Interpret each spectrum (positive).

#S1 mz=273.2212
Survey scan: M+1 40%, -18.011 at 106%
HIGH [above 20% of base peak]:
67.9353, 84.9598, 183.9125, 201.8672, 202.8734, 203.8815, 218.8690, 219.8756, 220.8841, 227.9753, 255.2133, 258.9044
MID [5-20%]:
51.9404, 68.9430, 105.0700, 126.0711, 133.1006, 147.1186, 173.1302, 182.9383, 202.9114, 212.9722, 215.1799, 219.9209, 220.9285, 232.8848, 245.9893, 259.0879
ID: Likely inorganic or metal-containing ion. Confidence 0.80. Observed at 765 s. Collision energy 32.

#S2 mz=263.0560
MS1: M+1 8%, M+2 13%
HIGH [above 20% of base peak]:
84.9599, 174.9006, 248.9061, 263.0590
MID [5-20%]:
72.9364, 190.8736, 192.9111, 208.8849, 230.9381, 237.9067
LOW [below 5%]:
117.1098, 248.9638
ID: Likely inorganic or metal-containing ion. Confidence 0.80. Observed at 765 s. Collision energy 32.

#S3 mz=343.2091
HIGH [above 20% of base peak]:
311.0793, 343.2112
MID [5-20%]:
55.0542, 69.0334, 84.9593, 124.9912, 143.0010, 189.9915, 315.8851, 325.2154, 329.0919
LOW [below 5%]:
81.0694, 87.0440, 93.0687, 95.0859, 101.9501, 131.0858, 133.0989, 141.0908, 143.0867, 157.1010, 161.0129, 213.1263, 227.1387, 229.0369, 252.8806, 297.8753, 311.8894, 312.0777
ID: Small ions: 141.0908 C8H13O2+, 131.0858 C10H11+, 87.0440 C4H7O2+, 69.0334 C4H5O+, 55.0542 C4H7+. The spectrum may be mixed. Observed at 766 s. Collision energy 32.

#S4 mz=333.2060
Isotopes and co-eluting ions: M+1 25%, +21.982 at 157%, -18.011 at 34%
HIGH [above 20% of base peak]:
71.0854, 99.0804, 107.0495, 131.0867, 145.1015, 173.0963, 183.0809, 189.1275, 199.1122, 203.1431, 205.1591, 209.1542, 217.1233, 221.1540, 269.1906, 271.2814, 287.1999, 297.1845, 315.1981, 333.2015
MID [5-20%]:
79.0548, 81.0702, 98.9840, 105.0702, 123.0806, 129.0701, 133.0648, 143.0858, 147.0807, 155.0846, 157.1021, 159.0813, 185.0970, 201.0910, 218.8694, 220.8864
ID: Precursor loses 2 H2O to 297.1845, CH2O2 to 287.1999, CH2O2 + H2O to 269.1906. Small ions: 145.1015 C11H13+, 143.0858 C11H11+, 129.0701 C10H9+, 123.0806 C8H11O+, 107.0495 C7H7O+, 105.0702 C8H9+, 99.0804 C6H11O+, 81.0702 C6H9+, 79.0548 C6H7+, 71.0854 C5H11+. Observed at 766 s. Collision energy 32.

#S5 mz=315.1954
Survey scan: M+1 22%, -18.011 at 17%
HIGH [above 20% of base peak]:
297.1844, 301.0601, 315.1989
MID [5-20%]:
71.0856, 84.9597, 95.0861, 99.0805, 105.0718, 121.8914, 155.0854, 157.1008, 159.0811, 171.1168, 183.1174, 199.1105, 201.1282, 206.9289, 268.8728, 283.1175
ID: Precursor loses H2O to 297.1844. Small ions: 171.1168 C13H15+, 157.1008 C12H13+, 155.0854 C12H11+, 99.0805 C6H11O+, 95.0861 C7H11+, 71.0856 C5H11+. Observed at 766 s. Collision energy 32.

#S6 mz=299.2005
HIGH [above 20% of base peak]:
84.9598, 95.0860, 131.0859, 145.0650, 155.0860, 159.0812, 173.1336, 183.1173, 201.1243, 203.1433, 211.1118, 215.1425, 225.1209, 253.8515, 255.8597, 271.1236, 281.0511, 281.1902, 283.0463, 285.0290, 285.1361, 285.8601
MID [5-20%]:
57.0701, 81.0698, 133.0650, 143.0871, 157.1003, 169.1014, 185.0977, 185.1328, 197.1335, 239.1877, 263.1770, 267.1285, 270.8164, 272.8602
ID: Precursor loses H2O to 281.1902. Small ions: 169.1014 C13H13+, 155.0860 C12H11+, 131.0859 C10H11+, 95.0860 C7H11+, 81.0698 C6H9+, 57.0701 C4H9+. The spectrum may be mixed. Observed at 766 s. Collision energy 32.

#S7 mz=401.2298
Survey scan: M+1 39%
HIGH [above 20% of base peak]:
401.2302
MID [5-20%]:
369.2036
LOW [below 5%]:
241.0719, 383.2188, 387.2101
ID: C22H34NaO5+; most likely C22H34O5 as [M+Na]+. No structure assigned. Confidence 0.84. Observed at 766 s. Collision energy 32.
Possible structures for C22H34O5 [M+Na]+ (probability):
- COC(=O)CCCC=CCC1C(=O)CC(O)C1C=CCC(O)C1(C)CCC1 0.06
- C=CC(O)(CC=CC1C(O)CC(=O)C1CC=CCCCC(=O)O)CCCC 0.05
- CCCCC(C)(O)CC=CC1C(O)CC(=O)C1CC=C=CCCC(=O)OC 0.04
- not listed 0.85
Peak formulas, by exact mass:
- 401.2302 = C22H34NaO5+ (precursor)
- 383.2188 = C22H32NaO4+ loss of H2O
- 369.2036 = C21H30NaO4+ loss of CH4O

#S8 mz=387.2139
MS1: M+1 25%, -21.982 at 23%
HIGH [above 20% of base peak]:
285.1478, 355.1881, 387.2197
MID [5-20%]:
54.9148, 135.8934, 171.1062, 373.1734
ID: Precursor loses CH4O to 355.1881. Formula candidates: C21H32NaO5+ 0.26. Observed at 767 s. Collision energy 32.

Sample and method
Mass spectrometer: Thermo Q Exactive HF-X Orbitrap
Preparation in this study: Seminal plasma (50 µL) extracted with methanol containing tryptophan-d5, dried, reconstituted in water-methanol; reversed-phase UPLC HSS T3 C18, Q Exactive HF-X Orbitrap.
Run type: pooled QC
Sample: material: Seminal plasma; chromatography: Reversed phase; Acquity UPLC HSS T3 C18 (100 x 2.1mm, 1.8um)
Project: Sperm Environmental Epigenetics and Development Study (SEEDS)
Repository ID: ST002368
